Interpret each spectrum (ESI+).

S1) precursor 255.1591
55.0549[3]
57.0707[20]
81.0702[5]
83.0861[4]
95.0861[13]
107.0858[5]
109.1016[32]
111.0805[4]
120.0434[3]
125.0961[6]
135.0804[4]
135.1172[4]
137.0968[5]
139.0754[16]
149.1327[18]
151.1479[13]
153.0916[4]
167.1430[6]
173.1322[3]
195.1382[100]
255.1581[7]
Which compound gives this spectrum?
Likely formula C14H22O4 ([M+H]+, ion C14H23O4+). (p = 0.90). CE 27.5.

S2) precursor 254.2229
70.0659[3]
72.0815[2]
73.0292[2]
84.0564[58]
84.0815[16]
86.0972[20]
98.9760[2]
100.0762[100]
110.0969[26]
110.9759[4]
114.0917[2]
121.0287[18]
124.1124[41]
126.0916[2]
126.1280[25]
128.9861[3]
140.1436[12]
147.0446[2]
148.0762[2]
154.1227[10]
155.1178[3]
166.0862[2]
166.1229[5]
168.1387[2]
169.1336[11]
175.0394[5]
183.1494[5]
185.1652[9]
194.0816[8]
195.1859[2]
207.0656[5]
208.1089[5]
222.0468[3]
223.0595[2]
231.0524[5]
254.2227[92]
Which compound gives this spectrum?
Ion formula probably C14H28N3O+. (p = 0.51). CE 27.5.

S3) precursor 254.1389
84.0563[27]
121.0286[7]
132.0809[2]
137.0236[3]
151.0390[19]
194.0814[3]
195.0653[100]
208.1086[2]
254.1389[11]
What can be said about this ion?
Ion formula probably C13H20NO4+. (p = 0.68). CE 27.5.

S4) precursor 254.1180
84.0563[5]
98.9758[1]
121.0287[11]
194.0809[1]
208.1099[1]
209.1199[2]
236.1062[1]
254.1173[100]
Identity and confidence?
Ion formula probably C16H16NO2+. (p = 0.88). CE 27.5.

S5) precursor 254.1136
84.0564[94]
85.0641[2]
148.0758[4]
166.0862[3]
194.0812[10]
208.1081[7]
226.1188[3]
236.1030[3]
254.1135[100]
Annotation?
Likely formula C11H15N3O4 ([M+H]+, ion C11H16N3O4+). (p = 0.85). CE 27.5.
Chance of each structure for C11H15N3O4 [M+H]+: CC1=CC(CC(C(=O)O)C2CN=C(N)N2)OC1=O: 0.45 | none of these: 0.55

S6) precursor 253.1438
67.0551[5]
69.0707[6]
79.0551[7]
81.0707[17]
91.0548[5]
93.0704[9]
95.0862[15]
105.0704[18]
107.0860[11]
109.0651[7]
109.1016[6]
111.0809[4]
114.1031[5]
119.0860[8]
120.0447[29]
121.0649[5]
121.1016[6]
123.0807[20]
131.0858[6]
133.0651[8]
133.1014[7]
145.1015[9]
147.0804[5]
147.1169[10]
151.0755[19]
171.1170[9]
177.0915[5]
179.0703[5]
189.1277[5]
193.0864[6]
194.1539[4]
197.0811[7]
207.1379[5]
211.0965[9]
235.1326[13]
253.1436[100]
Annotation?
Likely formula C14H20O4 ([M+H]+, ion C14H21O4+). (p = 0.84). CE 27.5.
Chance of each structure for C14H20O4 [M+H]+: CC(C)=CCC=C1CCC(C(=O)O)C(C(=O)O)C1: 0.12 | none of these: 0.88

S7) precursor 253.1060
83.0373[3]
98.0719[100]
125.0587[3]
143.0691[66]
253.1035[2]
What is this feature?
Candidate ion formulas, none certain: C7H18N4O4P+, score 0.51. Top candidate: [M+H]+ of C7H17N4O4P. By mass alone: 98.0719 C4H8N3+. CE 27.5.

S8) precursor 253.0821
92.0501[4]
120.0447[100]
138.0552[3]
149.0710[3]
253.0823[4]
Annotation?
Tentatively 2-[(2-aminobenzoyl)amino]butanedioic acid, Nc1ccccc1C(=O)NC(CC(=O)O)C(=O)O (C11H12N2O5, [M+H]+). Class: Carboxylic acids and derivatives. (p = 0.62). CE 27.5.
Chance of each structure for C11H12N2O5 [M+H]+: 2-[(2-aminobenzoyl)amino]butanedioic acid, Nc1ccccc1C(=O)NC(CC(=O)O)C(=O)O: 0.62 | 2-[(4-aminobenzoyl)amino]butanedioic acid, Nc1ccc(C(=O)NC(CC(=O)O)C(=O)O)cc1: 0.10 | none of these: 0.28

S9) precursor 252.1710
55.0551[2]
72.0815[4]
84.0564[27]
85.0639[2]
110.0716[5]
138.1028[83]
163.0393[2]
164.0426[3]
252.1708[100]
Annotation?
Ion formula probably C13H22N3O2+. (p = 0.70). CE 27.5.

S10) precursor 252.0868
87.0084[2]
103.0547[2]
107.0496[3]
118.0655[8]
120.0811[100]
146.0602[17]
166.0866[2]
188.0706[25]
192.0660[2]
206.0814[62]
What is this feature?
Likely n-carboxyacetyl-d-phenylalanine, O=C(O)CC(=O)NC(Cc1ccccc1)C(=O)O (C12H13NO5, [M+H]+). (p = 0.75). CE 27.5.
Chance of each structure for C12H13NO5 [M+H]+: n-carboxyacetyl-d-phenylalanine, O=C(O)CC(=O)NC(Cc1ccccc1)C(=O)O: 0.75 | none of these: 0.25

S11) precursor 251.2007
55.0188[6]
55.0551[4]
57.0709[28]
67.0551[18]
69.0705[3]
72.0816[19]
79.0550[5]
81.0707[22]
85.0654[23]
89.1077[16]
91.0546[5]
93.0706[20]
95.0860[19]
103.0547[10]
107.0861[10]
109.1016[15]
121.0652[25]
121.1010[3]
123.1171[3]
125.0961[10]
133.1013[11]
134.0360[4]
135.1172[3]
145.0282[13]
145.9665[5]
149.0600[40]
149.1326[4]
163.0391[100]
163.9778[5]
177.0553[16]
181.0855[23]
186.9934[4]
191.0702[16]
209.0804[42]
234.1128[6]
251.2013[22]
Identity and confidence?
Ion formula probably C16H27O2+. Much of the strong signal is not assigned to this ion. CE 27.5.

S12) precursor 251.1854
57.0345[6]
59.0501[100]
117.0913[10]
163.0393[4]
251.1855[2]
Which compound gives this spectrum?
Ion formula probably C12H27O5+. The call may need more than this one scan. (p = 0.71). CE 27.5.
Chance of each structure for C12H26O5 [M+H]+: Tetrapropylene glycol, CC(O)COC(C)COC(C)COC(C)CO: 0.19 | none of these: 0.81

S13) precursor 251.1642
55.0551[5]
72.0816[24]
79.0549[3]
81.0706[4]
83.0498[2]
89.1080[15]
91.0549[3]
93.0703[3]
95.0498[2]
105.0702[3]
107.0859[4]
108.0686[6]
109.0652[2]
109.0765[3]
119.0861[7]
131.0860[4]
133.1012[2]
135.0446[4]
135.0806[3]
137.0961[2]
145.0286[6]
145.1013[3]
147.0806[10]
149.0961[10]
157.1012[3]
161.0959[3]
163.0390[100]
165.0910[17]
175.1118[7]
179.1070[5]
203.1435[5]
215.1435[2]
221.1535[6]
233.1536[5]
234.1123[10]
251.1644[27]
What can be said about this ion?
Ion formula C15H23O3+; adduct and structure open. Much of the strong signal is not assigned to this ion. CE 27.5.

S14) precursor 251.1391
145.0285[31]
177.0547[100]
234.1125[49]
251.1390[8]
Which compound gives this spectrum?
Tentatively COc1cc(C=CC(=O)NCCCN)ccc1O (C13H18N2O3, [M+H]+). Class: Cinnamic acids and derivatives. (p = 0.52). CE 27.5.
Chance of each structure for C13H18N2O3 [M+H]+: COc1cc(C=CC(=O)NCCCN)ccc1O: 0.52 | COc1ccc(C=CC(=O)NCCCN)cc1O (in silico): 0.05 | none of these: 0.43

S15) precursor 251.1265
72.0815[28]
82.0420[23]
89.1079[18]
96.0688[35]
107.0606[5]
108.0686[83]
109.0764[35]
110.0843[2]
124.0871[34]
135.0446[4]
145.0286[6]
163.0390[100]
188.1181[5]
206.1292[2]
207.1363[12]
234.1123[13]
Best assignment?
Losses from the precursor: CO2 to 207.1363. By mass alone: 124.0871 C6H10N3+, 109.0764 C6H9N2+, 89.1079 C4H13N2+. CE 27.5.

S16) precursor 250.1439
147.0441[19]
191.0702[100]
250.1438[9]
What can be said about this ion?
Ion formula C14H20NO3+; adduct and structure open. (p = 0.99). CE 27.5.

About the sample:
Study organism: Selaginella moellendorffii
Instrument: Q Exactive
Dataset: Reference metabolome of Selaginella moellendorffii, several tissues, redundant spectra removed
